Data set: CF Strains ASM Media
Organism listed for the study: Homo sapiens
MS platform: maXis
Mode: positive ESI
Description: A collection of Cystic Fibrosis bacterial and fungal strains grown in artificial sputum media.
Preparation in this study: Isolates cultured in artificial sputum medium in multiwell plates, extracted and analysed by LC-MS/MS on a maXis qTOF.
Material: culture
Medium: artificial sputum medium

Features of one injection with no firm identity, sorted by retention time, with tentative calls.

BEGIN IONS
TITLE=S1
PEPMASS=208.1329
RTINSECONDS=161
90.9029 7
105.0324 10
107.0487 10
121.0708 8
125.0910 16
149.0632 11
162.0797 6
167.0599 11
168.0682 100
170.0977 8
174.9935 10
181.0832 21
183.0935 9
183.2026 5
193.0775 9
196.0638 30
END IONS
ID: Ion formula probably C12H18NO2+. This scan alone may not settle the call. Much of the strong signal is not assigned to this ion.

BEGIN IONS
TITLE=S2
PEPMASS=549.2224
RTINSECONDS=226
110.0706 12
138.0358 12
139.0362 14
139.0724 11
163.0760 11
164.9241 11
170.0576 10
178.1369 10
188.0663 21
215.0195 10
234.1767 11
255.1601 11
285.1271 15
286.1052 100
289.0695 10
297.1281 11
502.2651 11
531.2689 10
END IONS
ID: Ion formula probably C28H34N2NaO8+. Another ion of the same compound would help confirm this.
Annotated peaks: 163.0760: C10H11O2+ | 170.0576: C9H9NNaO+ | 215.0195: C8H7O7+ | 255.1601: C14H23O4+

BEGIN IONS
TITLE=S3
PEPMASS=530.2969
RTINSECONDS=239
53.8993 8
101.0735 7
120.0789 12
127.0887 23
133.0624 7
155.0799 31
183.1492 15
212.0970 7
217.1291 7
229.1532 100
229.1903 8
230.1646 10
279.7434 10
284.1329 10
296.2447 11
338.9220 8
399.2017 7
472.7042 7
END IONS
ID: Ion formula probably C27H40N5O6+. This scan alone may not settle the call.
Annotated peaks: 183.1492: C10H19N2O+ | 217.1291: C8H17N4O3+ | 229.1903: C12H25N2O2+ | 230.1646: C14H20N3+ | 296.2447: C15H30N5O+ | 399.2017: C21H27N4O4+ (loss of C6H13NO2)
Possible structures for C27H39N5O6 [M+H]+ (probability): CCC(C)C(NC(=O)C1CCCN1C(=O)C(Cc1ccccc1)NC(=O)C1CCCN1C(=O)CN)C(=O)O: 0.13 | CC(C)CC(NC(=O)C1CCCN1C(=O)C(Cc1ccccc1)NC(=O)C1CCCN1C(=O)CN)C(=O)O: 0.08 | CC=C(NC(=O)C(C)N)C(=O)NC(Cc1ccccc1)C(=O)N1CCCC1C(=O)NC(CC(C)C)C(=O)O (in silico): 0.03 | none of these: 0.76

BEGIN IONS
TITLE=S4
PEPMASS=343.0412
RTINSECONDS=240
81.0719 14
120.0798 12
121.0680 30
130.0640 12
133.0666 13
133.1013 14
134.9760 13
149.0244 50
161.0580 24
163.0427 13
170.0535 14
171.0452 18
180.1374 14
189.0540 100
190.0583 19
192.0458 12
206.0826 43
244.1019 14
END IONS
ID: Low-mass fragments fit 133.1013 C10H13+.

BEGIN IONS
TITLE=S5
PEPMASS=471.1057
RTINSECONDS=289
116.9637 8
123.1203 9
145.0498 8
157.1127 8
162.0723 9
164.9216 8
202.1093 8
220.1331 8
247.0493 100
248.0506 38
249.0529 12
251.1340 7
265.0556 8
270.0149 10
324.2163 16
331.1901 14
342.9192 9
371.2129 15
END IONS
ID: The ion is C26H16N4NaO4+. This scan alone may not settle the call.

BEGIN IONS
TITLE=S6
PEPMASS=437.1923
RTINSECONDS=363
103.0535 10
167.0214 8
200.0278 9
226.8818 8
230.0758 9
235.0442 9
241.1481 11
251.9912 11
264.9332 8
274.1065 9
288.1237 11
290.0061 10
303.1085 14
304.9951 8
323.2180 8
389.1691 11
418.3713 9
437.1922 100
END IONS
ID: Ion formula probably C24H30NaO6+. This scan alone may not settle the call.

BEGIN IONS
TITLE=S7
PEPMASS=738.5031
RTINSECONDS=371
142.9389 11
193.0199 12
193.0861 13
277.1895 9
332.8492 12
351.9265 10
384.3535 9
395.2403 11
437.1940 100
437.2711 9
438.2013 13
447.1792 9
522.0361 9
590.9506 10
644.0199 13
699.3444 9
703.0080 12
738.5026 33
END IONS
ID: Ion formula probably C41H73NO8P+.
Annotated peaks: 193.0861: C11H13O3+ | 438.2013: C22H33NO6P+ | 738.5026: precursor

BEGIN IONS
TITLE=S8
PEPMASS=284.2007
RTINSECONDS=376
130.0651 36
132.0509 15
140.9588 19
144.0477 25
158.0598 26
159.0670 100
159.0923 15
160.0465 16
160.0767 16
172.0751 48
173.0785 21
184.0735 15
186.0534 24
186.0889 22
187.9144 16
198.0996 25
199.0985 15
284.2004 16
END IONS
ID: Likely formula C19H25NO ([M+H]+, ion C19H26NO+). Much of the strong signal is not assigned to this ion.

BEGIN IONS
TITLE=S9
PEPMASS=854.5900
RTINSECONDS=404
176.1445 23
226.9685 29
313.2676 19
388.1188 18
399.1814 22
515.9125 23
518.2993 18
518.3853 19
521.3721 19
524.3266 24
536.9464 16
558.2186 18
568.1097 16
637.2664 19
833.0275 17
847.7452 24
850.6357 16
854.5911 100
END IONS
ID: Ion formula probably C45H86NNaO10P+. Another ion of the same compound would help confirm this.

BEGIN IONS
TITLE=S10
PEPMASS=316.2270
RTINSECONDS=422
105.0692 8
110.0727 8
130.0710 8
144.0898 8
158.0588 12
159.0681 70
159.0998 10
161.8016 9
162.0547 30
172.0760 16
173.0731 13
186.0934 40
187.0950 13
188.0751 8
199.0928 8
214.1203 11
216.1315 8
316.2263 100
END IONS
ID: Likely formula C20H29NO2 ([M+H]+, ion C20H30NO2+).

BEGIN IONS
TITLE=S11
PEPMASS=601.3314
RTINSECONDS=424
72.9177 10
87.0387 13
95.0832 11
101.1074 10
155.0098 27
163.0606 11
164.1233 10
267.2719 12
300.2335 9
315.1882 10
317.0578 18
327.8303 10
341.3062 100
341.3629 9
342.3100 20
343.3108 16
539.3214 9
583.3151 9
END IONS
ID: Tentatively the lipid LPI 18:0 (C27H53O12P, [M+H]+).
Annotated peaks: 155.0098: C3H8O5P+ | 163.0606: C6H11O5+ | 341.3062: C21H41O3+

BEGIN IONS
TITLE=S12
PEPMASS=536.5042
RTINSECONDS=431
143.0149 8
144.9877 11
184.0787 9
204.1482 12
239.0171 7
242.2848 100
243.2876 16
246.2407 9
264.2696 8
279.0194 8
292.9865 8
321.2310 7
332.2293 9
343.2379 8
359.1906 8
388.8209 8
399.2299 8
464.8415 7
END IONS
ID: Tentatively the lipid Cer 34:1;O3 (C34H67NO4, [M+H-H2O]+).
Annotated peaks: 242.2848: C16H36N+ | 246.2407: C14H32NO2+ | 264.2696: C18H34N+

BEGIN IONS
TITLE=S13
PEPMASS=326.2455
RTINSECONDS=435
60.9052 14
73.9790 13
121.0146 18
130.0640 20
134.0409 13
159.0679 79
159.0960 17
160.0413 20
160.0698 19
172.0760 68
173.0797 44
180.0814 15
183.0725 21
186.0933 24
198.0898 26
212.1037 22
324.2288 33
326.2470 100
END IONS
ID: The ion is C22H32NO+. This scan alone may not settle the call. Much of the strong signal is not assigned to this ion.

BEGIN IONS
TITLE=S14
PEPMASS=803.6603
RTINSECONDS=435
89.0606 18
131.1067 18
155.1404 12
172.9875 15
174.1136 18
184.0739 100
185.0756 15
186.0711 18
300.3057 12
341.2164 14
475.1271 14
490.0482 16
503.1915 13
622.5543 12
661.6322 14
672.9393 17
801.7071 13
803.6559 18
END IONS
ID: Ion formula probably C45H92N2O7P+.
Annotated peaks: 131.1067: C7H15O2+ | 174.1136: C8H16NO3+ | 184.0739: C5H15NO4P+ | 661.6322: C39H86N2O3P+ (loss of C6H6O4) | 803.6559: precursor

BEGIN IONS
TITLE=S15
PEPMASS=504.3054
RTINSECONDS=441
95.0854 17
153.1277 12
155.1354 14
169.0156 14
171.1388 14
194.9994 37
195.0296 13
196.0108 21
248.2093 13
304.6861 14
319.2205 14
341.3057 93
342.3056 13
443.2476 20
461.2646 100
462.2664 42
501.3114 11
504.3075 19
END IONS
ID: Likely the lipid LPE 18:0 (C23H48NO7P, [M+Na]+).
Annotated peaks: 95.0854: C7H11+ | 153.1277: C10H17O+ | 171.1388: C10H19O2+ | 341.3057: C21H41O3+ (loss of C2H7NNaO4P) | 461.2646: C21H43NaO7P+ (loss of C2H5N) | 504.3075: precursor

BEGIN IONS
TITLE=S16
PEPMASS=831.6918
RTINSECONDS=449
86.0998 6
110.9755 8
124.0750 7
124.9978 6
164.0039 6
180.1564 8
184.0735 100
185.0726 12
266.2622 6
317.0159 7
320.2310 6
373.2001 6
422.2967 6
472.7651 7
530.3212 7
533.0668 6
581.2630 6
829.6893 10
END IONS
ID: Ion formula probably C47H96N2O7P+.
Annotated peaks: 124.0750: C7H10NO+ | 124.9978: C4HN2O3+ | 184.0735: C5H15NO4P+

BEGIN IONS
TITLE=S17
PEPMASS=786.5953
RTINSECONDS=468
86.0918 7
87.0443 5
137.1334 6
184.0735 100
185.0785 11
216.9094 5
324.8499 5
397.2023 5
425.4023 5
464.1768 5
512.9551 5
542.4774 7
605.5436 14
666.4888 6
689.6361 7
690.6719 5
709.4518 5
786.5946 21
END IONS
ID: Ion formula probably C44H85NO8P+.
Annotated peaks: 87.0443: C4H7O2+ | 137.1334: C10H17+ | 184.0735: C5H15NO4P+ | 542.4774: C32H64NO5+ | 786.5946: precursor

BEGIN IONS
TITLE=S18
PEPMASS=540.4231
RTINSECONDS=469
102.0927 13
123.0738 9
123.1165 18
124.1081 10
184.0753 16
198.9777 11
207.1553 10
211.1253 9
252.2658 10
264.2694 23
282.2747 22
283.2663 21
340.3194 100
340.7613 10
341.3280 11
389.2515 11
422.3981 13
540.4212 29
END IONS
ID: Ion formula probably C31H58NO6+. This scan alone may not settle the call.
Annotated peaks: 102.0927: C5H12NO+ | 123.1165: C9H15+ | 184.0753: C12H10NO+ | 264.2694: C18H34N+ | 340.3194: C21H42NO2+ | 422.3981: C27H52NO2+ (loss of C4H6O4) | 540.4212: precursor

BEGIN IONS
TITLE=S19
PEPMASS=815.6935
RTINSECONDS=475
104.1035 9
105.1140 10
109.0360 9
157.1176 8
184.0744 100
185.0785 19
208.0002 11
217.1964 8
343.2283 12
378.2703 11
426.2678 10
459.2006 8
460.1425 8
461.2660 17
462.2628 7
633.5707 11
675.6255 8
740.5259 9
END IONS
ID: Likely the lipid SM 42:1;O2 (C47H95N2O6P, [M+H]+). This scan alone may not settle the call.
Annotated peaks: 208.0002: C5H7NO6P+ | 217.1964: C16H25+ | 633.5707: C36H78N2O4P+ (loss of C11H18O2)

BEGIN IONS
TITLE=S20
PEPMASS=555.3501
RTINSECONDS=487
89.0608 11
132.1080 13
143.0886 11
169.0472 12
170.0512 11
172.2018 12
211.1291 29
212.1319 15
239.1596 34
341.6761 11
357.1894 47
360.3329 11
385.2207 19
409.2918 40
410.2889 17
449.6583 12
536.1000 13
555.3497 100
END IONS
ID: The ion is C28H52NaO9+. This scan alone may not settle the call.

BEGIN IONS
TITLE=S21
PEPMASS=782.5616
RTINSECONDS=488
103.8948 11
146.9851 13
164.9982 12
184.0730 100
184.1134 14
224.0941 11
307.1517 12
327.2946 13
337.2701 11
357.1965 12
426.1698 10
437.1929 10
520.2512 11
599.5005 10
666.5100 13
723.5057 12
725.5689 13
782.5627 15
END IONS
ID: Ion formula probably C42H82NNaO8P+. This scan alone may not settle the call.
Annotated peaks: 146.9851: C4H4O4P+ | 184.1134: C13H14N+ | 337.2701: C19H38NaO3+ | 782.5627: precursor

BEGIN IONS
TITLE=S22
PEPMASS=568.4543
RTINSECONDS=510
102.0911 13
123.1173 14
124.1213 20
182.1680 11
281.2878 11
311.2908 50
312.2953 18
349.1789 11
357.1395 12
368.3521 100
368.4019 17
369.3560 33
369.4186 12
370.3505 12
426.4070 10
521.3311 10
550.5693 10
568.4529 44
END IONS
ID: Ion formula probably C33H62NO6+. This scan alone may not settle the call.

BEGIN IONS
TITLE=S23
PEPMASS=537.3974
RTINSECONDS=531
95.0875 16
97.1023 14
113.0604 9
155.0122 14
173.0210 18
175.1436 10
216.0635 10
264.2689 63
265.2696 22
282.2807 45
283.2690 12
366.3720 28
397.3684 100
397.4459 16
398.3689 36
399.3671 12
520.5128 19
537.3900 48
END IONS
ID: Low-mass fragments fit 97.1023 C7H13+.

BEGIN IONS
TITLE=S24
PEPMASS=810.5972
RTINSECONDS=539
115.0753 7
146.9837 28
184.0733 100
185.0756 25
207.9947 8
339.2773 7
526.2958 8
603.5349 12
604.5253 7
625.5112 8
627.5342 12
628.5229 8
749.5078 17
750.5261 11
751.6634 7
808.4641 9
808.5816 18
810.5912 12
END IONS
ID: Likely formula C46H84NO8P ([M+H]+, ion C46H85NO8P+). Likely class: Glycerophospholipids.
Annotated peaks: 115.0753: C6H11O2+ | 146.9837: C4H4O4P+ | 184.0733: C5H15NO4P+ | 526.2958: C27H45NO7P+ | 603.5349: C39H71O4+ | 627.5342: C41H71O4+ (loss of C5H14NO4P)

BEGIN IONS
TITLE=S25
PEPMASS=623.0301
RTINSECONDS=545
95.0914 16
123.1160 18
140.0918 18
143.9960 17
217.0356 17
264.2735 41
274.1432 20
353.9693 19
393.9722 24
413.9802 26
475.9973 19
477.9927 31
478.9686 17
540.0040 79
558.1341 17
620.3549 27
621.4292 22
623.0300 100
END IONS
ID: Low-mass fragments fit 140.0918 C5H10N5+.
